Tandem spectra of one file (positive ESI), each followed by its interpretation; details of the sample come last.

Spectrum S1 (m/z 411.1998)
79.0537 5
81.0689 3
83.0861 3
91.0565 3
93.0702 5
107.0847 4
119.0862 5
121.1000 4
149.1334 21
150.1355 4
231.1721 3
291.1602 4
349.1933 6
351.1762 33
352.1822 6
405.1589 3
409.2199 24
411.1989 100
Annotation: Composition C19H32NaO8+; not identified further. A better scan would help confirm this. RT 3.5 min.

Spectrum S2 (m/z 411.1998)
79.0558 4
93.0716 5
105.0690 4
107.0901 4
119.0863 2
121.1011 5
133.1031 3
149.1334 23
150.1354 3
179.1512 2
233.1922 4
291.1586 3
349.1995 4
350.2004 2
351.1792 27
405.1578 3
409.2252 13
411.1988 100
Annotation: C19H32NaO8+; most likely C19H32O8 as [M+Na]+. No structure assigned. A better scan would help confirm this. RT 3.5 min.
Peak formulas, by exact mass: 119.0863 C9H11+ | 121.1011 C9H13+ | 149.1334 C11H17+ | 349.1995 C18H30NaO5+ loss of CH2O3 | 351.1792 C17H28NaO6+ loss of C2H4O2 | 411.1988 C19H32NaO8+ precursor

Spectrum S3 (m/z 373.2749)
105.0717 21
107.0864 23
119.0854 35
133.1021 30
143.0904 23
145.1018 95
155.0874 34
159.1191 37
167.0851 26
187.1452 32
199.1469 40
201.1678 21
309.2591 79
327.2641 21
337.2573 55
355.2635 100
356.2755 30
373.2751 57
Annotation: Composition C24H37O3+; not identified further. RT 3.5 min.

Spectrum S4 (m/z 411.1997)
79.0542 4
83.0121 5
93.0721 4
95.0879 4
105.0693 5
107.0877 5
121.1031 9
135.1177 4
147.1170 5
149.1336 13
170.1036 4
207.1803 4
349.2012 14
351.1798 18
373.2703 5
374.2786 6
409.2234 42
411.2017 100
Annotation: Composition C19H32NaO8+; not identified further. A better scan would help confirm this. RT 3.5 min.

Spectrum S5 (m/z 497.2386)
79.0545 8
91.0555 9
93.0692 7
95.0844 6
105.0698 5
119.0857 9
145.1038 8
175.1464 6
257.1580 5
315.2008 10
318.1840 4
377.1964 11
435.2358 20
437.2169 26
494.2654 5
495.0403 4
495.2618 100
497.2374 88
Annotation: Losses from the precursor: C2H4O2 to 437.2169. Small ions: 119.0857 C9H11+, 105.0698 C8H9+, 91.0555 C7H7+, 79.0545 C6H7+. RT 3.5 min.

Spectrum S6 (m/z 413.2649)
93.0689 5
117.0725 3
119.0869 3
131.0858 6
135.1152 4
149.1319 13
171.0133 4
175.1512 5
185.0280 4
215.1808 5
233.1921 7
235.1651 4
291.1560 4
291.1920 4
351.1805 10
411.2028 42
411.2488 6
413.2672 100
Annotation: Ion formula probably C24H38NaO4+. A better scan would help confirm this. RT 3.5 min.

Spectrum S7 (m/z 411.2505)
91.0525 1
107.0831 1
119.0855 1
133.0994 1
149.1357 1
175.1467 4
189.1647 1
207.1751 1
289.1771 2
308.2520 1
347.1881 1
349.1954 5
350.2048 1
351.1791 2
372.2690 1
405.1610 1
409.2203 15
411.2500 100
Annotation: Ion formula probably C24H36NaO4+. A better scan would help confirm this. RT 3.6 min.

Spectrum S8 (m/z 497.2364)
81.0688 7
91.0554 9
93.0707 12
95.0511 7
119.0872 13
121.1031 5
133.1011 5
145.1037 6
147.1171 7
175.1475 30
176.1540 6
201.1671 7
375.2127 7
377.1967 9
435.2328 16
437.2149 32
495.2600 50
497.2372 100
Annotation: Ion formula probably C23H38NaO10+. This ion alone may not settle the call. RT 3.6 min.

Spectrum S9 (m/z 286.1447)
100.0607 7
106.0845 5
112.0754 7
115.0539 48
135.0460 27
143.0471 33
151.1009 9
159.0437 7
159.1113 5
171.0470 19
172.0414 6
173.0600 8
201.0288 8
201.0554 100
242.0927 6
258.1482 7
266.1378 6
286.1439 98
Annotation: Composition C17H20NO3+; not identified further. A better scan would help confirm this. RT 3.6 min.
Peak formulas, by exact mass: 112.0754 C6H10NO+ | 115.0539 C9H7+ | 159.0437 C10H7O2+ | 173.0600 C11H9O2+ | 201.0554 C12H9O3+ loss of C5H11N | 258.1482 C16H20NO2+ loss of CO | 286.1439 C17H20NO3+ precursor

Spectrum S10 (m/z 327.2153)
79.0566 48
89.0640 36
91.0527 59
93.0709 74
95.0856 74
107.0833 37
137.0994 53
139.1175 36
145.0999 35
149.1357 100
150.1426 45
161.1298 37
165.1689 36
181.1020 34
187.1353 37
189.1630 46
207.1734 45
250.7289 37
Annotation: Ion formula probably C18H31O5+. A better scan would help confirm this. Some main peaks are unassigned, so the spectrum may be mixed. RT 3.6 min.

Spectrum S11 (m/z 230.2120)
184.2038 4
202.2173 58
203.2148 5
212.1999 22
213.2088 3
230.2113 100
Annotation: C13H28NO2+; most likely C13H27NO2 as [M+H]+. No structure assigned. A better scan would help confirm this. RT 3.6 min.
Peak formulas, by exact mass: 202.2173 C12H28NO+ loss of CO | 230.2113 C13H28NO2+ precursor

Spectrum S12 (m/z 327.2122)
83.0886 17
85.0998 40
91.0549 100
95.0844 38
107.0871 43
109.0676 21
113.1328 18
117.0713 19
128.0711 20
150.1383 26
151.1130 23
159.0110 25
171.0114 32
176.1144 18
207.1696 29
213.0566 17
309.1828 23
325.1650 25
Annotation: Small ions: 151.1130 C10H15O+, 113.1328 C8H17+, 91.0549 C7H7+. RT 3.7 min.

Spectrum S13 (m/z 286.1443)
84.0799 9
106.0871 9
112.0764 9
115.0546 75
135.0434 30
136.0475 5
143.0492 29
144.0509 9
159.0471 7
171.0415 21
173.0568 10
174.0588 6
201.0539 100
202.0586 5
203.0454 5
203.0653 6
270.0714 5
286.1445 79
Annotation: Composition C17H20NO3+; not identified further. A better scan would help confirm this. RT 3.7 min.
Peak formulas, by exact mass: 106.0871 C4H12NO2+ | 112.0764 C6H10NO+ | 115.0546 C9H7+ | 135.0434 C8H7O2+ | 143.0492 C10H7O+ | 201.0539 C12H9O3+ loss of C5H11N | 286.1445 C17H20NO3+ precursor

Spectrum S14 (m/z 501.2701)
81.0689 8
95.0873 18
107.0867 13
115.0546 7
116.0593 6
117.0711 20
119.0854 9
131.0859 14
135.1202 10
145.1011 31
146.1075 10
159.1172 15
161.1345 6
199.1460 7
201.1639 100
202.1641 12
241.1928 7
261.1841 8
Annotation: C25H41O10+; most likely C25H40O10 as [M+H]+. No structure assigned. RT 3.7 min.
Peak formulas, by exact mass: 107.0867 C8H11+ | 115.0546 C9H7+ | 117.0711 C9H9+ | 119.0854 C9H11+ | 131.0859 C10H11+ | 145.1011 C11H13+ | 159.1172 C12H15+ | 201.1639 C15H21+ | 261.1841 C17H25O2+

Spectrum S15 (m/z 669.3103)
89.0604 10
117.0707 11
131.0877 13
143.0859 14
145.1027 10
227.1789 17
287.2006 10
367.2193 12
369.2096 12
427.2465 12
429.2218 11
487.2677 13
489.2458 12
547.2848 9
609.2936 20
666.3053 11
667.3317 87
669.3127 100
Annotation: Ion formula probably C31H50NaO14+. A better scan would help confirm this. RT 3.7 min.

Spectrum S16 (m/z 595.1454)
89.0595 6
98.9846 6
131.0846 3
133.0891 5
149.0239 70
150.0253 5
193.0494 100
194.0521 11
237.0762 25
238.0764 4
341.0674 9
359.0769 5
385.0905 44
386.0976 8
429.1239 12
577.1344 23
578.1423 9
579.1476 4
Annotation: [M+H]+ of C30H26O13; best candidate, uncertain: O=C(O)c1ccc(C(=O)OCCOC(=O)c2ccc(C(=O)OCCOC(=O)c3ccc(C(=O)OCCO)cc3)cc2)cc1. RT 3.7 min.
Structure candidates for C30H26O13 [M+H]+, most likely first: O=C(O)c1ccc(C(=O)OCCOC(=O)c2ccc(C(=O)OCCOC(=O)c3ccc(C(=O)OCCO)cc3)cc2)cc1, p=59% | other, p=41%
Peak formulas, by exact mass: 89.0595 C4H9O2+ | 149.0239 C8H5O3+ | 193.0494 C10H9O4+ | 237.0762 C12H13O5+ | 341.0674 C18H13O7+ | 359.0769 C18H15O8+ | 385.0905 C20H17O8+ | 577.1344 C30H25O12+ loss of H2O

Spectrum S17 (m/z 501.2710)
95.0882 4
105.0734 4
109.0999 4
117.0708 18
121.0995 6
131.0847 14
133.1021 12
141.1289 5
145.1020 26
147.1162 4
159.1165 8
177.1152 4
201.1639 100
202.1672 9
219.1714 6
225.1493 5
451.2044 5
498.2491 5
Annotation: C25H41O10+; most likely C25H40O10 as [M+H]+. No structure assigned. RT 3.7 min.
Peak formulas, by exact mass: 117.0708 C9H9+ | 133.1021 C10H13+ | 145.1020 C11H13+ | 147.1162 C11H15+ | 159.1165 C12H15+ | 201.1639 C15H21+ | 225.1493 C13H21O3+

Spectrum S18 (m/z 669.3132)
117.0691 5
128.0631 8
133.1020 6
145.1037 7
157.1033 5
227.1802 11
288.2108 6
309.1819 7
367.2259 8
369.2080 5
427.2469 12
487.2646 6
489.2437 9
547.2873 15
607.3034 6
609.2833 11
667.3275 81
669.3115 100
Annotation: Ion formula probably C31H50NaO14+. A better scan would help confirm this. RT 3.7 min.

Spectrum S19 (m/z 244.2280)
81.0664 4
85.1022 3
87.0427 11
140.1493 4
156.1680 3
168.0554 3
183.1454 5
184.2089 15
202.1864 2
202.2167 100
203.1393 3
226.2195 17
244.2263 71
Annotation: Ion formula probably C14H30NO2+. A better scan would help confirm this. RT 3.7 min.
Peak formulas, by exact mass: 202.2167 C12H28NO+ loss of C2H2O | 244.2263 C14H30NO2+ precursor

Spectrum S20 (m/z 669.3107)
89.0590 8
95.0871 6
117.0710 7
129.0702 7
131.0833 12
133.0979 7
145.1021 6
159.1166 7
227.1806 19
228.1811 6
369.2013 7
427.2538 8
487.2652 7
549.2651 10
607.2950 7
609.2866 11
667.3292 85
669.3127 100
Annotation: Ion formula probably C31H50NaO14+. A better scan would help confirm this. RT 3.7 min.

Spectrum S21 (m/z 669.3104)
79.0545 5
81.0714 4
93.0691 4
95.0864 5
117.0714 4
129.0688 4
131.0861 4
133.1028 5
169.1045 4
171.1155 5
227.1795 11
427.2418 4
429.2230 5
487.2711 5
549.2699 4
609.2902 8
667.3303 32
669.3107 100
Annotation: Ion formula probably C31H50NaO14+. A better scan would help confirm this. RT 3.8 min.

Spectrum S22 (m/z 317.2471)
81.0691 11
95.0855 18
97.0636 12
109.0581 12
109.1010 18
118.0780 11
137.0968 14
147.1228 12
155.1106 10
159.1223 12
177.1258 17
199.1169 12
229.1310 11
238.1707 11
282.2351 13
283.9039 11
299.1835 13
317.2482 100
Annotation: Composition C21H33O2+; not identified further. RT 3.8 min.

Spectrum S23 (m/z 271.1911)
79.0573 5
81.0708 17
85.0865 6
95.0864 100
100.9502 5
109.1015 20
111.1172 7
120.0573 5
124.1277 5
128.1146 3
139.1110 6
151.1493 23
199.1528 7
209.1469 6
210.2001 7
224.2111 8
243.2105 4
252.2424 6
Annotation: C15H27O4+; most likely C15H26O4 as [M+H]+. No structure assigned. RT 3.8 min.
Peak formulas, by exact mass: 81.0708 C6H9+ | 95.0864 C7H11+ | 109.1015 C8H13+ | 111.1172 C8H15+ | 151.1493 C11H19+

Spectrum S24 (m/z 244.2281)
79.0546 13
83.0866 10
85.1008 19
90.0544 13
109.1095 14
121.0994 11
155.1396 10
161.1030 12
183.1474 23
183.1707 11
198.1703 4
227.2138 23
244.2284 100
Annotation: Composition C14H30NO2+; not identified further. A better scan would help confirm this. RT 3.8 min.

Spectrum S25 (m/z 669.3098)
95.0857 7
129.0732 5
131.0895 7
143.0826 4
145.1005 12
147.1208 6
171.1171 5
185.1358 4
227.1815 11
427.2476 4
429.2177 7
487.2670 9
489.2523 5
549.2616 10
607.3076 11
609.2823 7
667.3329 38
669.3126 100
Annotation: Ion formula probably C31H50NaO14+. A better scan would help confirm this. RT 3.8 min.

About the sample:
Organism: Homo sapiens
MS platform: maXis
Study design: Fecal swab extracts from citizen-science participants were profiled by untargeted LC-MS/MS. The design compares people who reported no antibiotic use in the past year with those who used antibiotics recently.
Run details: extract: 90% ethanol; material: feces (swab extract); method: RP C18 LC-MS/MS positive, maXis qTOF
Study: AMG 500 antibiotics 09222016
MassIVE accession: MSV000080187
